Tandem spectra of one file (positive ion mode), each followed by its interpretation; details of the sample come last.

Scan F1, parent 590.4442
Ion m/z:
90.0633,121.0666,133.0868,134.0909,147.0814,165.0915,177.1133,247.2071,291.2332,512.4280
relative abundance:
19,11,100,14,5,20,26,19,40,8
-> Formula candidates: C35H60NO6+ 0.69. If C35H60NO6+: fragment formulas: 291.2332 C19H31O2+, 247.2071 C17H27O+, 165.0915 C10H13O2+, 147.0814 C10H11O+. Observed at 4.5 min.

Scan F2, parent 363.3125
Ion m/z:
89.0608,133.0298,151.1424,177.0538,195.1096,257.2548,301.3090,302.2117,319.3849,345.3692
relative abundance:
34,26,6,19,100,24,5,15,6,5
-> Composition C20H43O5+; not identified further. A better scan would help confirm this. Much of the strong signal is not assigned to this ion. Observed at 5.2 min.

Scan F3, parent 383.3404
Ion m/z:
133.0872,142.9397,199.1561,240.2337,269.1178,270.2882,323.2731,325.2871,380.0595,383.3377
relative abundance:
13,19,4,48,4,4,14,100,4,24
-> Formula candidates: C21H43N4O2+ 0.14. Low-mass fragments fit 133.0872 C6H13O3+. Observed at 5.6 min.

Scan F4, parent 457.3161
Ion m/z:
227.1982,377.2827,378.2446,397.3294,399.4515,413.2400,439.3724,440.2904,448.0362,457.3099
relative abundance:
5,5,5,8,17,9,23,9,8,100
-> Mass differences fit NH3 to 440.2904. Observed at 6.4 min.

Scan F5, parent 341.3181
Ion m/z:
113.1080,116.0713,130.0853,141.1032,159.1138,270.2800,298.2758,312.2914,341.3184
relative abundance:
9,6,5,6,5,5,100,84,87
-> Tentative composition C20H41N2O2+. Confidence 0.88. Observed at 8.8 min.
Peaks:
113.1080: C6H13N2+
116.0713: C5H10NO2+
141.1032: C7H13N2O+
159.1138: C7H15N2O2+
270.2800: C17H36NO+ loss of C3H5NO
298.2758: C18H36NO2+ loss of C2H5N
312.2914: C19H38NO2+ loss of CH3N
341.3184: C20H41N2O2+ (precursor)

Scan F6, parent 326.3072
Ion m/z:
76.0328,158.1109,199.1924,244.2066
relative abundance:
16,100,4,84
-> Composition C20H40NO2+; not identified further. Much of the strong signal is not assigned to this ion. Observed at 11.5 min.

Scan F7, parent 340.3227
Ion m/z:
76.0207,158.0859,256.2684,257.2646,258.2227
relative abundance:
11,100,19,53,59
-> Tentative composition C21H42NO2+. Much of the strong signal is not assigned to this ion. Observed at 12.7 min.

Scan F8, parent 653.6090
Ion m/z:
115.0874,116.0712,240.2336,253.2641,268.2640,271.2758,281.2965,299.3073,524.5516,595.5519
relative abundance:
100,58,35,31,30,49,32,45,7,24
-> Low-mass fragments fit 116.0712 C5H10NO2+, 115.0874 C5H11N2O+. Observed at 13.5 min.

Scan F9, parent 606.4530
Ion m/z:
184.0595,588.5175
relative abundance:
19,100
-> Composition C32H65NO7P+; not identified further. A better scan would help confirm this. Much of the strong signal is not assigned to this ion. Observed at 13.6 min.

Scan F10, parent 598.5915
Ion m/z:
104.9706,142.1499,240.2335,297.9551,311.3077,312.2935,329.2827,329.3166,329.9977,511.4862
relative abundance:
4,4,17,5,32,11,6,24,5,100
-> Formula candidates: C36H76N3O3+ 0.09. Observed at 15.1 min.

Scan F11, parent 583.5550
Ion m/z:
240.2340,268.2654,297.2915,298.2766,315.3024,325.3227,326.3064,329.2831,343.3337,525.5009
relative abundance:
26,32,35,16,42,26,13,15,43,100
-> Formula candidates: C34H71N4O3+ 0.17. Observed at 16.3 min.

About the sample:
Sample origin: Homo sapiens
Mass spectrometer: LTQ Orbitrap Velos
Sample metadata: strain: HEK293T; time: 48 h; material: cells; treatment: viral protein NSP4 plasmid
Project: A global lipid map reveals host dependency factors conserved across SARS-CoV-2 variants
